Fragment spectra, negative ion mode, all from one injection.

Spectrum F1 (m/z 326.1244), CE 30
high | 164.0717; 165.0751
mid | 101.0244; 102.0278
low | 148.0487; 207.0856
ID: C15H20NO7-; most likely C15H21NO7 as [M-H]-. No structure assigned. It comes off at 2.1 min.
Peak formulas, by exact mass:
- 164.0717 = C9H10NO2-
- 101.0244 = C4H5O3-

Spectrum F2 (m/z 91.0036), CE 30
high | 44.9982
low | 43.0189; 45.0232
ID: Ion formula C2H3O4-; adduct and structure open. A better scan would help confirm this. It comes off at 2.1 min.
Peak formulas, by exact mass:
- 44.9982 = CHO2- loss of CH2O2

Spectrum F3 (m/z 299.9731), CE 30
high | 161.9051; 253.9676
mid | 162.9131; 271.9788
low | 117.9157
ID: Reads as inorganic or metal-containing ion. It comes off at 2.1 min.

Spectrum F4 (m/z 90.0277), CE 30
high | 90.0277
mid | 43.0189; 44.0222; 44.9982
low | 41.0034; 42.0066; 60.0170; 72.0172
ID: Ion formula C3H5O3-; adduct and structure open. The selected precursor is its M+1 isotope peak. It comes off at 2.1 min.

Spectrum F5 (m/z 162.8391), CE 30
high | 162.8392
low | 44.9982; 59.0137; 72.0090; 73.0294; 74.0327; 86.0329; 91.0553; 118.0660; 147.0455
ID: No confident formula. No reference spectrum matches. It comes off at 2.1 min.

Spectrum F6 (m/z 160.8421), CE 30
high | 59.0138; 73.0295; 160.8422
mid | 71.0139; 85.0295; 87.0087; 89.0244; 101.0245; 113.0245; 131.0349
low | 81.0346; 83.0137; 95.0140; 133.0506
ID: No confident formula. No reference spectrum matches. The spectrum may be mixed. It comes off at 2.1 min.

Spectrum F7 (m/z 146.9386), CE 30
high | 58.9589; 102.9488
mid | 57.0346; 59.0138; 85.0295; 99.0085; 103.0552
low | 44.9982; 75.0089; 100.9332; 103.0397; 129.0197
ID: Probably not a sample metabolite as such: iron adduct ion, FeC2H3O4-. It comes off at 2.1 min.

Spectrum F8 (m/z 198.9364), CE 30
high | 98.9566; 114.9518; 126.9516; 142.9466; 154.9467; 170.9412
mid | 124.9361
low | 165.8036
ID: Reads as inorganic or metal-containing ion. It comes off at 2.1 min.

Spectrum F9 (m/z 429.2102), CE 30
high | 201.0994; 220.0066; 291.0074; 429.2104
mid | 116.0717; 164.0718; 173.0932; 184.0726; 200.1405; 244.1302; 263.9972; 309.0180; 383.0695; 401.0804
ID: C17H29N6O7-; most likely C17H30N6O7 as [M-H]-. No structure assigned. It comes off at 2.1 min.

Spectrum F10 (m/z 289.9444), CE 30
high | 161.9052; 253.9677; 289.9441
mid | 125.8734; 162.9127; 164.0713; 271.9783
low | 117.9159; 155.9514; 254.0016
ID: Reads as inorganic or metal-containing ion. It comes off at 2.1 min.

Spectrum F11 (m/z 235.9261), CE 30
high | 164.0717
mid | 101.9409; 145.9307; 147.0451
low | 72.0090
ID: Reads as inorganic or metal-containing ion. The spectrum may be mixed. It comes off at 2.2 min.

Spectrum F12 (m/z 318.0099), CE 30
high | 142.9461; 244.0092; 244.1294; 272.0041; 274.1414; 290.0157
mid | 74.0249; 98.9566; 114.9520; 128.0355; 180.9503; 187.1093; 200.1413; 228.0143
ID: Mass differences fit CO to 290.0157, CH2O2 to 272.0041, C2H2O3 to 244.0092. Ranked ion formulas (unconfirmed): C10H8NO11- (score 0.95, explains 39%). Assuming C10H8NO11-: peaks explained: 290.0157 C9H8NO10-, 272.0041 C9H6NO9-, 244.0092 C8H6NO8-, 228.0143 C8H6NO7-, 74.0249 C2H4NO2-. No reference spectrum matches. It comes off at 2.2 min.

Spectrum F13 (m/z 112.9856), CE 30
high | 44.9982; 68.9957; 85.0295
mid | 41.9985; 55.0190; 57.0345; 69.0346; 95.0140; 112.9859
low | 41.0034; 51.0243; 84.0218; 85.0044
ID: Ion formula C2F3O2-; adduct and structure open. Some main peaks are unassigned, so the spectrum may be mixed. The spectrum may be mixed. It comes off at 2.2 min.

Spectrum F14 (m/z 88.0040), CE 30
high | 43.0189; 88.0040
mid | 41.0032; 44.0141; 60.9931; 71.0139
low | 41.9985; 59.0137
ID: Mass differences fit HCN to 60.9931. Fragments with one fitting formula: 41.0032 C2HO-. No confident formula. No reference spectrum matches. It comes off at 2.2 min.

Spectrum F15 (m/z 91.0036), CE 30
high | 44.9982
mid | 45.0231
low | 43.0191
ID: Ion formula C2H3O4-; adduct and structure open. A better scan would help confirm this. It comes off at 2.2 min.
Peak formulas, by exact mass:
- 44.9982 = CHO2- loss of CH2O2

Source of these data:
Sample origin: Lacticaseibacillus casei
MS platform: Thermo Orbitrap Exploris 120
Preparation in this study: Cells grown overnight in MRS, treated with 1.5 mM H2O2 for 2 h at 37 C, washed, pelleted. UPLC (HSS T3 reversed phase) with Orbitrap Exploris 120, positive and negative modes, DDA.
Run details: material: bacterial cells; method: negative ion mode, reversed phase; dose: 1.5 mM; medium: MRS; time: 2 hours; treatment: hydrogen peroxide oxidative stress; genotype: wild type
Data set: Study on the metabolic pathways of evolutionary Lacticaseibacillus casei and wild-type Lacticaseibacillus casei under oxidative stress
